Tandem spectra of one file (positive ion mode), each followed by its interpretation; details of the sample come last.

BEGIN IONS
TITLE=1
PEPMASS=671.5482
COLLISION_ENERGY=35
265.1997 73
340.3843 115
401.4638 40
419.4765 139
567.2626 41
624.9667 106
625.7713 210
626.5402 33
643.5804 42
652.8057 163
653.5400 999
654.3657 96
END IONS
Precursor loses H2O to 653.5400. Formula candidates: C38H76N2O5P+ 0.12. Retention time: 5837 s.

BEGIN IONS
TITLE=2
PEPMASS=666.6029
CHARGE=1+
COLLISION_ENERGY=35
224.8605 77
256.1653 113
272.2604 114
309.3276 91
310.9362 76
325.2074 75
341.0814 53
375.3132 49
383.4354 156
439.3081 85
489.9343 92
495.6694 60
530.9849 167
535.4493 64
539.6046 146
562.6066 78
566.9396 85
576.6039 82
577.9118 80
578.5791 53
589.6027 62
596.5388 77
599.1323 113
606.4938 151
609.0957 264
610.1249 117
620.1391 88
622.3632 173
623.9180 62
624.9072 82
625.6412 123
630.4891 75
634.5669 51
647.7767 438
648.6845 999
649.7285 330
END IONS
Ion formula probably C41H80NO5+. A better scan would help confirm this. Much of the strong signal is not assigned to this ion. Retention time: 5855 s.

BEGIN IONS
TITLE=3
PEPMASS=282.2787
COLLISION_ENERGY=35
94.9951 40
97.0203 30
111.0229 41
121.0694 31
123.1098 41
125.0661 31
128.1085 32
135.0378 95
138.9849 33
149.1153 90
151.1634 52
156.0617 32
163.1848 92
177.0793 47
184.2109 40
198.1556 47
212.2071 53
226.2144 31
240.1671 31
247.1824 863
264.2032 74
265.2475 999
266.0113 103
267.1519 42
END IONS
Ion formula probably C18H36NO+. Much of the strong signal is not assigned to this ion. Retention time: 5807 s.

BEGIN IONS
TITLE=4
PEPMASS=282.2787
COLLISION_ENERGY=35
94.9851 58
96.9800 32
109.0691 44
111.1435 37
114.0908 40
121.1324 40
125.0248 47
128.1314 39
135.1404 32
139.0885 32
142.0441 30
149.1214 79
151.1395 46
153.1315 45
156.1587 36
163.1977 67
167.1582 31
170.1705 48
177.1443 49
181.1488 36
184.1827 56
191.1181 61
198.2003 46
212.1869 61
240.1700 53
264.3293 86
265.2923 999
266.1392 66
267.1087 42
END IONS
Ion formula probably C18H36NO+. Much of the strong signal is not assigned to this ion. Retention time: 5758 s.

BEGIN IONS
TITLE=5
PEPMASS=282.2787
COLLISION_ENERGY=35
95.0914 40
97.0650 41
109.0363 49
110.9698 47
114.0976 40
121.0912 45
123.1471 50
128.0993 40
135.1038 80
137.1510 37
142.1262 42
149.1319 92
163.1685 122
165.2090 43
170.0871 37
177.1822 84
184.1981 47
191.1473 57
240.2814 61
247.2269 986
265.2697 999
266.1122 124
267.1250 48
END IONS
Ion formula probably C18H36NO+. Much of the strong signal is not assigned to this ion. Retention time: 5731 s.

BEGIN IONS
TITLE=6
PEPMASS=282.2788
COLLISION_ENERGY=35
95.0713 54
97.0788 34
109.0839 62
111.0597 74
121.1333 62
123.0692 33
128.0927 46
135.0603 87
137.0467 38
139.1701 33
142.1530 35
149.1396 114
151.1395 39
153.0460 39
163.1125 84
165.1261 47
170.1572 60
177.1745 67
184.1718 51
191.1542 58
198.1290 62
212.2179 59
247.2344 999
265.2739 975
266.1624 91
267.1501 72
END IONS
Ion formula probably C18H36NO+. Much of the strong signal is not assigned to this ion. Retention time: 5836 s.

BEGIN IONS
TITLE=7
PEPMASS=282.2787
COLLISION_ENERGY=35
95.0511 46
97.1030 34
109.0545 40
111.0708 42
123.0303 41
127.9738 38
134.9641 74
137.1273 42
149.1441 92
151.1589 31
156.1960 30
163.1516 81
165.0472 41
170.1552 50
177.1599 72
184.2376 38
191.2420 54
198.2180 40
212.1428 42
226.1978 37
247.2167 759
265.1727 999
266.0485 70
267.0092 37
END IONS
Ion formula probably C18H36NO+. Much of the strong signal is not assigned to this ion. Retention time: 5784 s.

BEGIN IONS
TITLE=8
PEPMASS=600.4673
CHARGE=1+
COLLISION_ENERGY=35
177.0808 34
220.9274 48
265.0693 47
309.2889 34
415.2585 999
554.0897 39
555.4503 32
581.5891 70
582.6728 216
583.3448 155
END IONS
Ion formula probably C30H66NO10+. Much of the strong signal is not assigned to this ion. Retention time: 5829 s.

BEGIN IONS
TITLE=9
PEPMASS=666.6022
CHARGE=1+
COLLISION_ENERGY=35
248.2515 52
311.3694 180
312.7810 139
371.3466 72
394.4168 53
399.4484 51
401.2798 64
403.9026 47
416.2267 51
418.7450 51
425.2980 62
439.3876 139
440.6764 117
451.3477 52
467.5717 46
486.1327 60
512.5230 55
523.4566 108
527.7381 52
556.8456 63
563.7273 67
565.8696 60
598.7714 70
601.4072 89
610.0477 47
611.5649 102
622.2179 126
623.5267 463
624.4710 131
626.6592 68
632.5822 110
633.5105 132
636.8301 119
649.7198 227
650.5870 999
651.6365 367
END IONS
Ion formula probably C41H80NO5+. Retention time: 5820 s.

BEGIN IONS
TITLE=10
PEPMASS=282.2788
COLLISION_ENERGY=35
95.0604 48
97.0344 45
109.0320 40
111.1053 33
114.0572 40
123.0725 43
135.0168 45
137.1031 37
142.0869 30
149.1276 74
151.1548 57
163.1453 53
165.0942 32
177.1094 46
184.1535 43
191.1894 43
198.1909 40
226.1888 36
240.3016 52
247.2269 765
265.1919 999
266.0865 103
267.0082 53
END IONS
Ion formula probably C18H36NO+. Much of the strong signal is not assigned to this ion. Retention time: 5729 s.

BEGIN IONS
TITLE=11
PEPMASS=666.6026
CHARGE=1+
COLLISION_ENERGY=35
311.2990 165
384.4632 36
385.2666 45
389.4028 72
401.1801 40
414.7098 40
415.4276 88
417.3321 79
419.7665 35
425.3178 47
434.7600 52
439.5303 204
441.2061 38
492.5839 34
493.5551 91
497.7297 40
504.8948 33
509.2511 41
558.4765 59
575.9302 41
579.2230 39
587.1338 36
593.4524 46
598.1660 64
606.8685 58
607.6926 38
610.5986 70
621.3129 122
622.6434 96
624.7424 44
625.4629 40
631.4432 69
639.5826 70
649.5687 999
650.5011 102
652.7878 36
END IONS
Ion formula probably C41H80NO5+. Retention time: 5824 s.

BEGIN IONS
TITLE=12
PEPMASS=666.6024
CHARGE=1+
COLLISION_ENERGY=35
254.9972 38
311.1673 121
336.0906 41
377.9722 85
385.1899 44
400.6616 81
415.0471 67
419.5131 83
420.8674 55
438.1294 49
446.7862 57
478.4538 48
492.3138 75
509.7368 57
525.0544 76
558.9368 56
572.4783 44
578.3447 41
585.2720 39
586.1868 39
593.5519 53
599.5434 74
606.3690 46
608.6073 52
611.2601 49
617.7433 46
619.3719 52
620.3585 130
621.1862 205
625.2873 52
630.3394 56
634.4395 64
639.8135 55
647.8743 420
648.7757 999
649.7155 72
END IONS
Ion formula probably C41H80NO5+. A better scan would help confirm this. Much of the strong signal is not assigned to this ion. Retention time: 5852 s.

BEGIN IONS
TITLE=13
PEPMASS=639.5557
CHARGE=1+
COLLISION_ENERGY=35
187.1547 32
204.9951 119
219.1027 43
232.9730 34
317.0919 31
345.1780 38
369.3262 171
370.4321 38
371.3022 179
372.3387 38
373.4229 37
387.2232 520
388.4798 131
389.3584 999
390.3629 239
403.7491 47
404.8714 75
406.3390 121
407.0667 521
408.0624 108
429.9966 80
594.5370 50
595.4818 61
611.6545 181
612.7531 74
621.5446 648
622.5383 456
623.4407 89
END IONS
Ion formula probably C39H75O6+. Much of the strong signal is not assigned to this ion. Retention time: 5741 s.

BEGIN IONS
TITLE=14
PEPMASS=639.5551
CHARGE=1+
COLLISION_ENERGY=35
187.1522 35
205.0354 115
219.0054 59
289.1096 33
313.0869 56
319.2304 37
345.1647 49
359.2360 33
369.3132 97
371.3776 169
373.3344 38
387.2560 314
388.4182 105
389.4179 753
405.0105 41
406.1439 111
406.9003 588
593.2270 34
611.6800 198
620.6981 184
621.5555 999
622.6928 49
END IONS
Ion formula probably C39H75O6+. Much of the strong signal is not assigned to this ion. Retention time: 5802 s.

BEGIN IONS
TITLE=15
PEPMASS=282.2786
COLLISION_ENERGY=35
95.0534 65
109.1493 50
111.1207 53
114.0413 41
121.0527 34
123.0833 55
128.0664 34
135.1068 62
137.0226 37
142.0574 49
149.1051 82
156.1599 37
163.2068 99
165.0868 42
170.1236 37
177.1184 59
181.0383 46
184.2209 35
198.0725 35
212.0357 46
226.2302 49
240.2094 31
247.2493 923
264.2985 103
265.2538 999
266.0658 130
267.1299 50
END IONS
Ion formula probably C18H36NO+. Much of the strong signal is not assigned to this ion. Retention time: 5786 s.

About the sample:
MS platform: LTQ-FT (Thermo Fisher Scientific)
Run details: blank injection
Project: LC-MS analysis of parsley
Repository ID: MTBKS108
